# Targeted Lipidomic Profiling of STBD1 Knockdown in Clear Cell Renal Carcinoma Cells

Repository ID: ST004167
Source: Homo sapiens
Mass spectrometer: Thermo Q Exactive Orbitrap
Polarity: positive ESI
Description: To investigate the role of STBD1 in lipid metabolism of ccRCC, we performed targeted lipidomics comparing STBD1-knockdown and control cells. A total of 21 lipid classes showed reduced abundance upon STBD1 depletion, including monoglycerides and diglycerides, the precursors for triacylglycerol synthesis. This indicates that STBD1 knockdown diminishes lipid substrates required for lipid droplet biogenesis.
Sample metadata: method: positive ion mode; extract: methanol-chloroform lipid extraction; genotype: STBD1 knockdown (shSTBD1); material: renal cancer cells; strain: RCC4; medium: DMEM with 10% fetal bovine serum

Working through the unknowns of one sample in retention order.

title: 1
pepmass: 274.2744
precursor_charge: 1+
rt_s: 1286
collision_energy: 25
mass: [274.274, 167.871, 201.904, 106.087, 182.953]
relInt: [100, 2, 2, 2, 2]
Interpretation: Ion formula probably C16H36NO2+.

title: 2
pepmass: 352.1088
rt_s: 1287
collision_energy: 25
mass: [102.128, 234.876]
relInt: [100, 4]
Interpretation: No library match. Tentative formulas, best first: C9H22NO13+ (59% of fragment height). Low-mass fragments fit 102.128 C6H16N+.

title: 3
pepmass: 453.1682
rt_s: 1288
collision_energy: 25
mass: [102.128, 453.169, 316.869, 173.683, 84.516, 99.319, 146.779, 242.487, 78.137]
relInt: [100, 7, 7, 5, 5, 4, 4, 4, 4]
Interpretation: Ion formula probably C24H30KO6+. Another ion of the same compound would help confirm this. Much of the strong signal is not assigned to this ion. The spectrum may be mixed.

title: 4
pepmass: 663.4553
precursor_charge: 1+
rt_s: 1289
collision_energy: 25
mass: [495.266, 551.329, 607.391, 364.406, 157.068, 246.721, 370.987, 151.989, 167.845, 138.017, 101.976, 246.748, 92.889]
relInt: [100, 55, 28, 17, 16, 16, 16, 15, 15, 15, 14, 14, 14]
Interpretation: Ion formula C42H64O4P+; adduct and structure open.

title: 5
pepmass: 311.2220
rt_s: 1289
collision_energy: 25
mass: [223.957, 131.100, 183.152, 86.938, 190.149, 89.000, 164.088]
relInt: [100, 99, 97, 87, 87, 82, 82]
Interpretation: Ion formula probably C18H31O4+. A better scan would help confirm this. Much of the strong signal is not assigned to this ion.

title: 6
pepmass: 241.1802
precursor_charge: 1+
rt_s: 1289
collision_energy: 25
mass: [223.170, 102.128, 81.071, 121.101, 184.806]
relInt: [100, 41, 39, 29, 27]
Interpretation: Ion formula probably C14H25O3+. Estimated probability 0.89. The spectrum may be mixed.
Structure candidates for C14H24O3 [M+H]+, most likely first: 2-cyclopentyl-3-(5,5-dimethyloxolan-2-yl)propanoic acid, CC1(C)CCC(CC(C(=O)O)C2CCCC2)O1: 27% | 8-cyclohexyl-1,4-dioxaspiro[4.5]decan-8-ol, OC1(C2CCCCC2)CCC2(CC1)OCCO2: 4% | not listed: 69%
Peak assignments: 81.071 = C6H9+ loss of C8H16O3 | 121.101 = C9H13+ loss of C5H12O3 | 223.170 = C14H23O2+ loss of H2O

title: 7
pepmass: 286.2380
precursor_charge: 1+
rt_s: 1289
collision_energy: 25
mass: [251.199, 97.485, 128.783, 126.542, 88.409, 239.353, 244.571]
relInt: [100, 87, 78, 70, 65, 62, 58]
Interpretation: Ion formula C16H32NO3+; adduct and structure open. A better scan would help confirm this. Much of the strong signal is not assigned to this ion.

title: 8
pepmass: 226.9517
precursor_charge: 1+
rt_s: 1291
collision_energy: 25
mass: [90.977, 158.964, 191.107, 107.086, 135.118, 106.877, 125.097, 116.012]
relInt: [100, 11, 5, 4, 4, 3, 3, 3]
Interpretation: Probably not a sample metabolite as such: salt cluster ion, C3HO4F3Na3+. Estimated probability 0.97.

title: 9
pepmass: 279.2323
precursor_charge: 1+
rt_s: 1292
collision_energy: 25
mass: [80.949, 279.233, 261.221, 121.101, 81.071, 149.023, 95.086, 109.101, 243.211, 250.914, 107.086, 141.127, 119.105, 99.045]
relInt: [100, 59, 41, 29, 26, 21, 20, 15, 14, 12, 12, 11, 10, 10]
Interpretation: Ion formula C18H31O2+; adduct and structure open. A better scan would help confirm this.

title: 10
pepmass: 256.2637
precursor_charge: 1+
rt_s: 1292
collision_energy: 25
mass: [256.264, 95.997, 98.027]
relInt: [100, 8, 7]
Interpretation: Ion formula probably C16H34NO+. Another ion of the same compound would help confirm this.

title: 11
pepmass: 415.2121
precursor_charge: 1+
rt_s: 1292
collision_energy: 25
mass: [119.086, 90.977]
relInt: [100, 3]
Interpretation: Ion formula probably C24H31O6+. Estimated probability 0.59.
Structure candidates for C24H30O6 [M+H]+, most likely first: Dimethyldibenzylidene sorbitol, Cc1ccc(C2OC3COC(c4ccc(C)c(C)c4)OC3C(C(O)CO)O2)cc1C: 30% | CCc1ccc(C2OC3COC(c4ccc(CC)cc4)OC3C(C(O)CO)O2)cc1: 3% | not listed: 67%
Peak assignments: 119.086 = C9H11+

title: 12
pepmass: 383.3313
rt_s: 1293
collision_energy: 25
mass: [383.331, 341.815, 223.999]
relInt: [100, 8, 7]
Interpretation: Ion formula probably C27H43O+. A better scan would help confirm this.

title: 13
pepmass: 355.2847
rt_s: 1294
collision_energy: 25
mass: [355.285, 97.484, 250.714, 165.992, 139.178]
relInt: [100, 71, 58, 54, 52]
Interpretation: Ion formula probably C21H39O4+. A better scan would help confirm this. Much of the strong signal is not assigned to this ion.

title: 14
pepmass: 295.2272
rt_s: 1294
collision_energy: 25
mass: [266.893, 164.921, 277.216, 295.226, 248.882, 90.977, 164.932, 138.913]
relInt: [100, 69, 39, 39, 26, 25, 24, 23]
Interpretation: Ion formula probably C18H31O3+. The call may need more than this one scan. Much of the strong signal is not assigned to this ion. The spectrum may be mixed.

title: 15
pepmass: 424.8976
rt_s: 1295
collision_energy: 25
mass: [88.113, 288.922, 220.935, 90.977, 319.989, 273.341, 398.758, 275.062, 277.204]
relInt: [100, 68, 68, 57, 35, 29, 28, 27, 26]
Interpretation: Likely inorganic or metal-containing ion. Estimated probability 0.80. The spectrum may be mixed.

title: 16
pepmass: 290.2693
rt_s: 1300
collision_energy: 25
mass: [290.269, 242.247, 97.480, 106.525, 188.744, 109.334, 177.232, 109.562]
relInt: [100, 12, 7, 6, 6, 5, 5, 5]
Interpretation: Ion formula probably C16H36NO3+. A better scan would help confirm this.

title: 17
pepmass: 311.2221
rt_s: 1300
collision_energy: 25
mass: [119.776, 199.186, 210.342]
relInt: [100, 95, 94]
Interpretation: Ion formula probably C18H31O4+. A better scan would help confirm this. Much of the strong signal is not assigned to this ion.

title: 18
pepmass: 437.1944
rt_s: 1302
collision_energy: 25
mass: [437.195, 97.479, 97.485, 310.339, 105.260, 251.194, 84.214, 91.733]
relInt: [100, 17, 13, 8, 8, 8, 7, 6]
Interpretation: Ion formula probably C24H30NaO6+. Another ion of the same compound would help confirm this.

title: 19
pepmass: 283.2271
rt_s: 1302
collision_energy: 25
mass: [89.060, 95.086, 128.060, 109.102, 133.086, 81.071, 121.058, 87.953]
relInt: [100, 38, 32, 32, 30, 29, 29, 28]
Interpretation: Likely formula C17H30O3 ([M+H]+, ion C17H31O3+). Estimated probability 0.72. The spectrum may be mixed.
Peak assignments: 81.071 = C6H9+ | 95.086 = C7H11+ loss of C10H20O3 | 109.102 = C8H13+ loss of C9H18O3

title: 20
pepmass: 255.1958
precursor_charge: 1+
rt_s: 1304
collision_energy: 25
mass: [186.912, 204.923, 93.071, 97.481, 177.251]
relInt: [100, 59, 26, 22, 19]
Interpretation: Ion formula probably C15H27O3+. Much of the strong signal is not assigned to this ion. The spectrum may be mixed.

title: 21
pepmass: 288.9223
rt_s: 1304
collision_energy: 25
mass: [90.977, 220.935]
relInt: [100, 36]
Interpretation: Likely inorganic or metal-containing ion. A better scan would help confirm this. Estimated probability 0.78.

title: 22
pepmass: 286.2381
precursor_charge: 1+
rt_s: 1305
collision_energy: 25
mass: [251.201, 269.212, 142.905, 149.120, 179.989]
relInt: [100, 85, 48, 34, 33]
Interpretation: Ion formula C16H32NO3+; adduct and structure open.

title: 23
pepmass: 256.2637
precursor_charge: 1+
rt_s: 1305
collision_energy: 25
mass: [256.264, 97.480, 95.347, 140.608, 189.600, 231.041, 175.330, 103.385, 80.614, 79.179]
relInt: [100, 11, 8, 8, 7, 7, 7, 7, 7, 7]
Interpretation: Ion formula probably C16H34NO+. Another ion of the same compound would help confirm this.

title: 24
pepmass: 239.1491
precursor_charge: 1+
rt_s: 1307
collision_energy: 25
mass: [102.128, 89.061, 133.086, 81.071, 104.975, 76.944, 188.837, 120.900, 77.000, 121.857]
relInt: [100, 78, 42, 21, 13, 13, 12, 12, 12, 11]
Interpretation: Ion formula probably C10H23O6+. Much of the strong signal is not assigned to this ion. The spectrum may be mixed.

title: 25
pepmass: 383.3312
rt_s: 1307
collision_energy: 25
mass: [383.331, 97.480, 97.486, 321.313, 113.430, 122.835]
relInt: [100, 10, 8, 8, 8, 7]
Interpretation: Ion formula probably C27H43O+. A better scan would help confirm this.

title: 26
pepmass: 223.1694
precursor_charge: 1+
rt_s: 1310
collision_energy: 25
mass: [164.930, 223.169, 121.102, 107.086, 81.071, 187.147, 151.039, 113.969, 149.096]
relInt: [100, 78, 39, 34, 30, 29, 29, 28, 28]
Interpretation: Ion formula probably C14H23O2+. The spectrum may be mixed.

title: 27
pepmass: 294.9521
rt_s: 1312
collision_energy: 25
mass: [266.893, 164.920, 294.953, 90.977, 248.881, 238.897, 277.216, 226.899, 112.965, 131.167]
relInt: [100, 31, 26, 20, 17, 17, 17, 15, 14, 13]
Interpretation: Likely inorganic or metal-containing ion. Estimated probability 0.80. The spectrum may be mixed.

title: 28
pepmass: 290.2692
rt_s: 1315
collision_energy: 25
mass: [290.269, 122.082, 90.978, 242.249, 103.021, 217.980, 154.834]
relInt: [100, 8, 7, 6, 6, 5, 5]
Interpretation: Ion formula C16H36NO3+; adduct and structure open.

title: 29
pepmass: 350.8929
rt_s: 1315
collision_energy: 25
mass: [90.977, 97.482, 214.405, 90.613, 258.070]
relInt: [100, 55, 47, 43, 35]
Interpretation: Likely inorganic or metal-containing ion. A better scan would help confirm this. Estimated probability 0.78.
